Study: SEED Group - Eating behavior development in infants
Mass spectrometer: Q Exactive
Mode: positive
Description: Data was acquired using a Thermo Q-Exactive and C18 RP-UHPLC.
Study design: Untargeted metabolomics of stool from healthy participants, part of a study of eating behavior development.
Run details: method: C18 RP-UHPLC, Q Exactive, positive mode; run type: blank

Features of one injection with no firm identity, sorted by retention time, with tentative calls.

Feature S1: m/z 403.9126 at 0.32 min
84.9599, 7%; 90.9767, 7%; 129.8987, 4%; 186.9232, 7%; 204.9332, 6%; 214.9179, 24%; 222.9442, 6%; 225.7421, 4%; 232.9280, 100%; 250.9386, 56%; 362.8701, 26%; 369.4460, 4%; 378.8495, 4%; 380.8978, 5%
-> Likely inorganic or metal-containing ion. Estimated probability 0.80.

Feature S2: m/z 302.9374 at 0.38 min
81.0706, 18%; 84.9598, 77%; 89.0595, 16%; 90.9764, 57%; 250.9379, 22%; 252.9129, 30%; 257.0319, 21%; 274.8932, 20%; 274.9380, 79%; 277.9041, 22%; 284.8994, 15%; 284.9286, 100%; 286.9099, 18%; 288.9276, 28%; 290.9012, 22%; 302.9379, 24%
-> Small ions: 89.0595 C4H9O2+, 81.0706 C6H9+. Possible markers: 89.0595 (polyethylene glycol unit).

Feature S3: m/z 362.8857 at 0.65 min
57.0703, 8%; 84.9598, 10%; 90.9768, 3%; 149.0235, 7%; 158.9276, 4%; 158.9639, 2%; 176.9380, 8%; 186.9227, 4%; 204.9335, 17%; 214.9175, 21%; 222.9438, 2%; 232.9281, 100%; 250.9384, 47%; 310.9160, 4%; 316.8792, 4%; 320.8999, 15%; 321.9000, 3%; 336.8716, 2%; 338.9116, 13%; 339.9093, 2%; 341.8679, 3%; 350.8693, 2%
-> Likely inorganic or metal-containing ion. Estimated probability 0.80.

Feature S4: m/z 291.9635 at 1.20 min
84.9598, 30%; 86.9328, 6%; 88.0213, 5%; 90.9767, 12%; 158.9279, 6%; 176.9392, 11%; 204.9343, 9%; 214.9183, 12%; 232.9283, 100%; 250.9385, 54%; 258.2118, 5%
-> Likely inorganic or metal-containing ion. Estimated probability 0.80.

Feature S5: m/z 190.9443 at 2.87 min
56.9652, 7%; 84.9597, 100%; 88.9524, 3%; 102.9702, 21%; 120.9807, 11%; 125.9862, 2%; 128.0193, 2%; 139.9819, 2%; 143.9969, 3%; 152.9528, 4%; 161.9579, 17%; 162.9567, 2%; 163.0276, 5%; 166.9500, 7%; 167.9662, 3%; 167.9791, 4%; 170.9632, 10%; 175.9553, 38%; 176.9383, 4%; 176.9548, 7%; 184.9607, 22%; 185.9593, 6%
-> Likely inorganic or metal-containing ion. Estimated probability 0.80.

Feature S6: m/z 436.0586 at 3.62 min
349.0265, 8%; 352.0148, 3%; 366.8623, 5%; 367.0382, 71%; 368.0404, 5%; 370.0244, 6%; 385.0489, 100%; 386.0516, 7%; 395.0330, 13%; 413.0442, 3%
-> Not annotated.

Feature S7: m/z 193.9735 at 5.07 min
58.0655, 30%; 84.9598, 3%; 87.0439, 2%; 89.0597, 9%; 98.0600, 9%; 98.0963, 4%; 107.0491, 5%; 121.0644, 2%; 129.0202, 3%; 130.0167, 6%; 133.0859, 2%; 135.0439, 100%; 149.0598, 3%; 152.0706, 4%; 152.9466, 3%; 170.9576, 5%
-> Unknown.

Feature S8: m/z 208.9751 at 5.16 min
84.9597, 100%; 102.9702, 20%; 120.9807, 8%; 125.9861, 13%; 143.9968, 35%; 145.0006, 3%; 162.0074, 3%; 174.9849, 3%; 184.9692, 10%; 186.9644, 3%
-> Likely inorganic or metal-containing ion. Estimated probability 0.80.

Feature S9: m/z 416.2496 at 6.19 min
51.8966, 4%; 58.9609, 3%; 73.0286, 34% "C3H5O2+"; 89.0597, 100% "C4H9O2+"; 133.0859, 73% "C6H13O3+"; 153.9883, 4%; 177.1123, 7% "C8H17O4+"; 302.8880, 4%; 374.8509, 9%; 379.8651, 4%; 392.8599, 5%
-> Likely formula C17H34O10 ([M+NH4]+, ion C17H38NO10+). Likely class: Carboxylic acids and derivatives. Estimated probability 0.89.
Structure candidates for C17H34O10 [M+NH4]+, most likely first: O=COCCOCCOCCOCCOCCOCCOCCOCCO (in silico): 21%; something else: 79%

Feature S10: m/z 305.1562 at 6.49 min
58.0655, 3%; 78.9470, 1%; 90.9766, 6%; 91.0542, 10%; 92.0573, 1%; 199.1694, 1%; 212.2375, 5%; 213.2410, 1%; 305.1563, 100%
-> Best ion formula, uncertain: C12H26NaO7+. Another ion of the same compound would help confirm this.

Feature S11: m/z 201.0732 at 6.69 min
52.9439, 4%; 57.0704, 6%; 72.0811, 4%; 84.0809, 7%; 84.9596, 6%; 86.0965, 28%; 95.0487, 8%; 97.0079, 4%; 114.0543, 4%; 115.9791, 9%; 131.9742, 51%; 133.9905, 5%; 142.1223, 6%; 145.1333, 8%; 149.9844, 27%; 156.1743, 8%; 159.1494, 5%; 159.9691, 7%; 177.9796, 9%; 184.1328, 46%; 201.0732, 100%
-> Small ions: 57.0704 C4H9+.

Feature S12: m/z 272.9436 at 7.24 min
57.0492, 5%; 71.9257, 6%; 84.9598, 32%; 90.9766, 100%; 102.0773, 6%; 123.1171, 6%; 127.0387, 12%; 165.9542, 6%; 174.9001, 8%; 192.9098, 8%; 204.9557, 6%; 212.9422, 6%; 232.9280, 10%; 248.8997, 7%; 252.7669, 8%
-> Likely inorganic or metal-containing ion. Estimated probability 0.80.

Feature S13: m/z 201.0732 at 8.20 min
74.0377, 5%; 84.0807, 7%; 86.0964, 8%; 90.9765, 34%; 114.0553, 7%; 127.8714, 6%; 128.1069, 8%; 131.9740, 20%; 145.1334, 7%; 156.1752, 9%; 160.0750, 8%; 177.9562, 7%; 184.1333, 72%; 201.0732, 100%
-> Unassigned.

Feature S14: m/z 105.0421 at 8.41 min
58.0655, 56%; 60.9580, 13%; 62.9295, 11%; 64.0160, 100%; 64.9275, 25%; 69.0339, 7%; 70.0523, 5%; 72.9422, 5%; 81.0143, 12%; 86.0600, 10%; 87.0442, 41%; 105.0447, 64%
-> No confident match or formula.

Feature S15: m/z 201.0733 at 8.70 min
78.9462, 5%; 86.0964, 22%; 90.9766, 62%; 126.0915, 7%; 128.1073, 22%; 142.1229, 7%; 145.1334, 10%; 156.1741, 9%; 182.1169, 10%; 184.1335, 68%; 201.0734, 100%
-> No confident match or formula.
